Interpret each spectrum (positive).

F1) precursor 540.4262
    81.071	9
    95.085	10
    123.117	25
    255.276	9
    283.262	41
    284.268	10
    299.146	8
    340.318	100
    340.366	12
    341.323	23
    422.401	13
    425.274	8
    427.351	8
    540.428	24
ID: Ion formula probably C31H58NO6+. Elutes at 7.8 min.

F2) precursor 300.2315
    118.074	11
    139.040	12
    145.022	11
    146.058	9
    159.067	100
    160.074	10
    166.905	10
    170.053	10
    172.074	58 (C11H10NO+)
    172.802	12
    173.080	20
    186.087	27
    298.235	11
    300.233	61 (C20H30NO+ precursor)
ID: Ion C20H30NO+, likely [M+H]+ of C20H29NO; structure open. Likely class: Quinolines and derivatives. Confidence 0.88. Elutes at 7.1 min.
Structure candidates for C20H29NO [M+H]+, most likely first: 2-Undecyl-4(1H)-quinolinone, CCCCCCCCCCCc1cc(=O)c2ccccc2[nH]1, p=20% | other, p=80%

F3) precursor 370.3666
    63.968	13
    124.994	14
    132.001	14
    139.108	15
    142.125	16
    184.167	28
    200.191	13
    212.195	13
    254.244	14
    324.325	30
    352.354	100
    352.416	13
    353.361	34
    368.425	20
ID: Ion formula probably C23H48NO2+. Some main peaks are unassigned, so the spectrum may be mixed. Elutes at 8.3 min.

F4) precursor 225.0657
    61.995	7
    125.041	10
    125.976	8
    131.055	8
    138.065	8
    143.049	7 (C10H7O+ loss of C3H2N2O)
    151.059	8
    152.049	15 (C11H6N+ loss of C2H3NO2)
    153.047	12
    179.059	100 (C12H7N2+ loss of CH2O2)
    180.089	9
    197.069	13 (C12H9N2O+ loss of CO)
    207.052	21
    225.069	7
ID: [M+H]+ of C13H8N2O2; best candidate, uncertain: phenazine-1-carboxylic acid, O=C(O)c1cccc2nc3ccccc3nc12. Likely class: Diazanaphthalenes. Confidence 0.62. Elutes at 4.7 min.
Structure candidates for C13H8N2O2 [M+H]+, most likely first: phenazine-1-carboxylic acid, O=C(O)c1cccc2nc3ccccc3nc12, p=62% | other, p=38%

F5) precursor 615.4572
    124.113	10
    125.023	12 (C6H5O3+)
    145.049	11 (C6H9O4+)
    230.949	12
    313.166	12 (C16H25O6+)
    316.810	13
    319.223	100 (C18H32NaO3+)
    320.224	47
    336.194	10
    337.223	10
    353.200	10
    477.996	10
    480.311	11
    495.260	11
ID: Ion formula probably C36H64NaO6+. This spectrum alone may not be enough to confirm it. Confidence 0.51. Elutes at 7.4 min.

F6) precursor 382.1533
    97.991	12
    109.066	11 (C7H9O+)
    160.083	11
    164.985	10
    165.017	11
    170.082	11 (C8H12NO3+)
    182.049	100
    194.045	36
    196.053	11 (C8H10N3OS+)
    228.975	13
    250.111	22
    250.150	11 (C8H20N5O4+)
    278.942	10
    311.266	12
ID: [M+H]+ of C16H23N5O4S; best candidate, uncertain: CSc1nc(NCC=C(C)C)c2ncn(C3OC(CO)C(O)C3O)c2n1. Confidence 0.69. Elutes at 4.8 min.
Structure candidates for C16H23N5O4S [M+H]+, most likely first: CSc1nc(NCC=C(C)C)c2ncn(C3OC(CO)C(O)C3O)c2n1, p=69% | other, p=31%

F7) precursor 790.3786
    105.069	14 (C8H9+)
    106.076	18
    118.994	14
    121.062	12
    212.927	13
    267.121	12 (C14H19O5+)
    352.166	12
    365.116	13 (C25H17O3+)
    387.177	20 (C29H23O+)
    388.174	15 (C21H26NO6+)
    389.159	14 (C21H25O7+)
    409.161	100 (C31H21O+)
    643.998	12
    662.953	11
ID: Ion formula probably C44H56NO12+. This ion alone may not settle the call. Confidence 0.69. Elutes at 5.6 min.

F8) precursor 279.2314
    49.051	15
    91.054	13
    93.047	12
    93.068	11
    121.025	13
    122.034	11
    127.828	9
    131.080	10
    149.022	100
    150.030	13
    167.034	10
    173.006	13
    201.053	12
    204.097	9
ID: Ion formula probably C18H31O2+. This spectrum alone may not be enough to confirm it. Some main peaks are unassigned, so the spectrum may be mixed. Elutes at 7.4 min.

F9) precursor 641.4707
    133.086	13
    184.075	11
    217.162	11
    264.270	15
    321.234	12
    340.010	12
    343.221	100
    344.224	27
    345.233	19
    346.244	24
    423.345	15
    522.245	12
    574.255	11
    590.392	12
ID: Ion formula probably C38H66NaO6+. A better scan would help confirm this. Some main peaks are unassigned, so the spectrum may be mixed. Elutes at 7.8 min.

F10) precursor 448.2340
    97.028	9 (C5H5O2+)
    107.084	10
    123.113	9
    133.065	100 (C9H9O+)
    134.068	9
    135.066	12 (C5H11O4+)
    149.021	9
    186.068	13
    243.027	9 (C13H7O5+)
    293.067	10 (C14H13O7+)
    299.153	11
    309.067	9
    326.159	12 (C16H24NO6+)
    399.245	11
ID: Ion formula probably C24H34NO7+. This ion alone may not settle the call. Confidence 0.68. Elutes at 5.8 min.

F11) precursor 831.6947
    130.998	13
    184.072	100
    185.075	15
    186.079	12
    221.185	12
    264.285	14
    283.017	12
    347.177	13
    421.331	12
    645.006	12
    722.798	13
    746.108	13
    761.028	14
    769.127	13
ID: Tentatively the lipid SM 42:0;O4 (C47H97N2O8P, [M+H-H2O]+). Elutes at 6.7 min.

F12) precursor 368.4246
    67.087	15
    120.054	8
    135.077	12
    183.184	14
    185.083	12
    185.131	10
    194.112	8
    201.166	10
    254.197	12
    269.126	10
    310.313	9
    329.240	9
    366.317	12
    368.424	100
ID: Ion formula probably C25H54N+. A better scan would help confirm this. Elutes at 9.7 min.

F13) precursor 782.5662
    86.098	25 (C5H12N+)
    97.102	14 (C7H13+)
    146.981	89
    184.073	62 (C5H15NO4P+)
    467.260	17
    577.519	55 (C37H69O4+)
    579.533	21 (C37H71O4+)
    599.502	37 (C39H67O4+)
    601.515	13
    723.489	26
    724.495	23 (C40H71NO8P+ loss of C4H10)
    725.514	27 (C41H74O8P+ loss of C3H7N)
    779.417	18
    782.565	100 (C44H81NO8P+ precursor)
ID: Ion formula probably C44H81NO8P+. Confidence 0.74. Elutes at 9.6 min.

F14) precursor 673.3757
    154.131	11
    211.129	11
    252.801	13
    315.103	21
    316.110	14
    319.222	21 (C18H32NaO3+)
    319.249	11 (C17H35O5+)
    333.117	15
    357.192	12 (C18H29O7+)
    381.262	44
    503.244	20 (C22H40NaO11+)
    527.319	15 (C26H48NaO9+)
    533.094	11
    673.375	100 (C32H58NaO13+ precursor)
ID: Ion formula probably C32H58NaO13+. Confidence 0.57. Elutes at 6.9 min.
Structure candidates for C32H58O13 [M+Na]+, most likely first: Rha-Rha-C10-C10, CCCCCCCC(CC(=O)O)OC(=O)CC(CCCCCCC)OC1OC(C)C(O)C(O)C1OC1OC(C)C(O)C(O)C1O, p=38% | CCCCCCCC(CC(=O)O)OC(=O)CC(CCCCCCC)OC1OC(C)C(O)C(OC2OC(C)C(O)C(O)C2O)C1O, p=5% | CCCCCC(C)C(CC(=O)O)OC(=O)CC(OC1OC(C)C(O)C(O)C1OC1OC(C)C(O)C(O)C1O)C(C)CCCCC, p=4% | other, p=53%

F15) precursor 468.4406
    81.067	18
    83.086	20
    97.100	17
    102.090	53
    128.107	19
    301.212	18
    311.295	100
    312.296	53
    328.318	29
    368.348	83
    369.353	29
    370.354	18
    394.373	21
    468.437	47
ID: Ion formula probably C29H58NO3+. Some main peaks are unassigned, so the spectrum may be mixed. Elutes at 8.4 min.

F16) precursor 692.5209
    83.085	14 (C6H11+)
    85.100	13 (C6H13+)
    97.099	14
    98.096	15 (C6H12N+)
    130.081	14
    164.921	13
    181.067	13
    313.282	19
    365.273	17
    482.566	14
    551.502	100 (C35H67O4+)
    552.504	27
    553.501	18
    571.239	13
ID: Ion formula probably C37H75NO8P+. Confidence 0.90. Elutes at 8.5 min.

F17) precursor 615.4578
    132.004	7
    140.133	8
    158.112	6
    191.182	7
    265.275	8
    273.044	8
    298.115	6
    319.160	8
    319.225	100
    320.226	32
    322.270	12
    367.288	7 (C22H39O4+)
    394.207	8
    613.361	7
ID: Composition C36H64NaO6+; not identified further. A better scan would help confirm this. Confidence 0.94. Elutes at 6.9 min.

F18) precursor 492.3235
    79.051	16
    137.130	13
    145.111	13
    217.194	13 (C16H25+)
    240.264	14
    251.046	37
    252.045	13
    288.886	13
    307.107	95 (C18H15N2O3+)
    308.114	19
    309.107	13
    363.172	100 (C22H23N2O3+)
    364.177	28
    419.232	25 (C26H31N2O3+ loss of C4H11N)
ID: Ion formula probably C30H42N3O3+. A better scan would help confirm this. Confidence 0.75. Elutes at 8.2 min.

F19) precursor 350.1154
    84.081	7 (C5H10N+)
    87.026	9 (C4H7S+)
    114.037	100 (C5H8NS+)
    115.040	14
    116.032	12
    142.032	16 (C6H8NOS+)
    146.057	8 (C4H8N3O3+)
    147.049	5
    158.095	6
    160.042	87 (C6H10NO2S+)
    161.044	9
    162.038	6 (C9H8NS+)
    202.109	8 (C9H16NO4+)
    235.051	9
ID: Tentatively Ampicillin, CC1(C)SC2C(NC(=O)C(N)c3ccccc3)C(=O)N2C1C(=O)O or a related isomer (C16H19N3O4S, [M+H]+). Confidence 0.56. Elutes at 3.6 min.
Structure candidates for C16H19N3O4S [M+H]+, most likely first: Ampicillin, CC1(C)SC2C(NC(=O)C(N)c3ccccc3)C(=O)N2C1C(=O)O, p=56% | other, p=44%

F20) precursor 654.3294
    189.164	8 (C14H21+)
    264.272	10
    337.029	9
    355.153	8
    393.084	10 (C15H23O8P2+)
    470.118	9
    525.186	11
    526.176	9 (C24H34NO8P2+)
    581.241	100 (C29H43O8P2+ loss of C4H11N)
    582.247	24
    583.248	8
    584.235	9
    637.305	82 (C33H51O8P2+ loss of NH3)
    638.310	23
ID: Ion formula probably C33H54NO8P2+. This spectrum alone may not be enough to confirm it. Confidence 0.51. Elutes at 8.7 min.
Structure candidates for C33H50O8P2 [M+NH4]+, most likely first: CC(C)(C)c1ccc(OP2(=O)OCC3(CO2)COP(=O)(Oc2ccc(C(C)(C)C)cc2C(C)(C)C)OC3)c(C(C)(C)C)c1, p=25% | other, p=75%

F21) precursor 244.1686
    74.028	6
    103.053	5 (C8H7+)
    130.065	7 (C9H8N+)
    139.061	5
    158.054	9
    159.067	100
    160.072	16
    172.074	26
    173.076	8
    174.087	5
    177.044	7
    184.072	6
    203.082	6
    244.169	39 (C16H22NO+ precursor)
ID: Ion C16H22NO+, likely [M+H]+ of C16H21NO; structure open. Confidence 0.88. Elutes at 5.5 min.
Structure candidates for C16H21NO [M+H]+, most likely first: HHQ, CCCCCCCc1cc(=O)c2ccccc2[nH]1, p=7% | 2-(5-methylhexyl)-1H-quinolin-4-one, CC(C)CCCCc1cc(=O)c2ccccc2[nH]1, p=4% | other, p=89%

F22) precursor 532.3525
    45.916	11
    136.862	11
    209.117	12 (C12H17O3+)
    291.077	14 (C17H11N2O3+)
    347.139	34 (C21H19N2O3+)
    348.146	20
    403.203	100 (C25H27N2O3+)
    404.203	28
    404.268	11 (C26H34N3O+)
    405.208	17
    459.268	28
    460.269	15
    475.411	10
    516.325	20 (C32H42N3O3+ loss of CH4)
ID: Ion formula probably C33H46N3O3+. A better scan would help confirm this. Confidence 0.85. Elutes at 9.6 min.

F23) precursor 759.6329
    98.984	10 (H4O4P+)
    125.001	11 (C2H6O4P+)
    142.112	10
    144.062	13
    184.073	100 (C5H15NO4P+)
    185.076	24
    241.116	11
    273.783	10
    290.978	11
    301.219	10
    337.004	11
    357.130	13
    400.182	12
    524.355	10
ID: Tentatively the lipid SM 38:1;O2 (C43H87N2O6P, [M+H]+). A better scan would help confirm this. Confidence 0.61. Elutes at 7.8 min.

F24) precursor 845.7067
    161.147	13
    169.062	13
    184.072	100 (C5H15NO4P+)
    186.074	12
    274.999	15
    313.362	12
    343.226	13
    430.274	11
    566.153	15
    645.028	11
    662.610	24 (C42H80NO4+)
    701.659	11
    703.664	11
    845.700	14
ID: Tentatively the lipid PC O-40:2 (C48H94NO7P, [M+NH4]+). A better scan would help confirm this. Confidence 0.69. Elutes at 8.1 min.

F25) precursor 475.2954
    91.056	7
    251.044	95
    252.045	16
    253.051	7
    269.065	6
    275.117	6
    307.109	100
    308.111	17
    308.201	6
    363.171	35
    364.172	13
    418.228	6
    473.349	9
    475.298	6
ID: Composition C28H44O4P+; not identified further. A better scan would help confirm this. Elutes at 8.2 min.

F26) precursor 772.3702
    183.148	15
    211.144	20 (C11H19N2O2+)
    224.014	15 (C4H6N3O8+)
    283.077	13
    286.146	29
    358.197	100
    358.246	19 (C16H32N5O4+)
    359.203	20
    415.175	19
    484.230	14
    590.299	13
    625.318	13
    626.385	13 (C29H52N7O8+)
    772.372	35 (C33H54N7O14+ precursor)
ID: Ion C33H54N7O14+, likely [M+H]+ of C33H53N7O14; structure open. A better scan would help confirm this. Confidence 0.83. Elutes at 3.2 min.

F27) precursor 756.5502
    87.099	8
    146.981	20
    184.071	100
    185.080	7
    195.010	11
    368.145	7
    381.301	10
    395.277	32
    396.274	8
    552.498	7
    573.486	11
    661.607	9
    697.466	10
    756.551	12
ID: Ion formula probably C42H79NO8P+. Elutes at 9.1 min.

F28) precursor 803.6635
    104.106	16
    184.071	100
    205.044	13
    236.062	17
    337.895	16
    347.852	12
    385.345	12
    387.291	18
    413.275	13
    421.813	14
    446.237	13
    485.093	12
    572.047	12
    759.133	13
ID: Ion formula probably C45H92N2O7P+. Elutes at 7.0 min.

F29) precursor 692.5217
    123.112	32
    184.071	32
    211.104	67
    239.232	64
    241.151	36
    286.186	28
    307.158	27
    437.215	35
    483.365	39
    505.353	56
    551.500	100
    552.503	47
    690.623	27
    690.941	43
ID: Ion formula probably C37H75NO8P+. Elutes at 9.6 min.

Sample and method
Organism listed for the study: Homo sapiens
Instrument: maXis
Preparation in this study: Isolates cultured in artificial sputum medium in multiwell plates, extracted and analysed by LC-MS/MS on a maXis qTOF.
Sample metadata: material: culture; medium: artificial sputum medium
Data set: CF Strains ASM Media
Keywords: Cystic Fibrosis, isolates, pathogen
